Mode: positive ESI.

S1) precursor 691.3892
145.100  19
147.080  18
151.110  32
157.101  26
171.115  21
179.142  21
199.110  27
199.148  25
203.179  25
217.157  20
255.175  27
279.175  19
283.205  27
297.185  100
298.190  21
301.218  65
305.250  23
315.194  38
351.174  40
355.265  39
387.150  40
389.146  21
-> No confident match or formula. RT 361 s.

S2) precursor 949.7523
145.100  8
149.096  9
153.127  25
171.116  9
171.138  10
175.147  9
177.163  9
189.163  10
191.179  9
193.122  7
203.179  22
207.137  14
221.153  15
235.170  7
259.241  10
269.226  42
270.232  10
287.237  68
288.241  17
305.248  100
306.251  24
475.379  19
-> Small ions: 171.138 C10H19O2+, 171.116 C13H15+, 153.127 C10H17O+, 149.096 C10H13O+. RT 363 s.

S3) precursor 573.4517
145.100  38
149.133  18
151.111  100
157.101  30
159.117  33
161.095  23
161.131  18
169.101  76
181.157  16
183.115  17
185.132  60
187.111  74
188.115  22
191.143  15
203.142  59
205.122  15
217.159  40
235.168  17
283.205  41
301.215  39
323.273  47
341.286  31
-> Best ion formula, uncertain: C36H61O5+. A better scan would help confirm this. RT 361 s.
Peaks: 151.111 C10H15O+ | 161.095 C11H13O+ | 169.101 C13H13+ | 183.115 C14H15+ | 185.132 C14H17+ | 187.111 C13H15O+ | 191.143 C13H19O+ | 203.142 C14H19O+ | 205.122 C13H17O2+ | 217.159 C15H21O+ | 235.168 C15H23O2+ | 283.205 C20H27O+ | 301.215 C20H29O2+ | 323.273 C24H35+

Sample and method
Mass spectrometer: maXis
Material: synthetic acyl ester mixture with fatty acid C20:4
Run type: standard
Method: LC-MS/MS, maXis Q-ToF, positive mode
Dataset: Synthetic mixtures of acyl esters
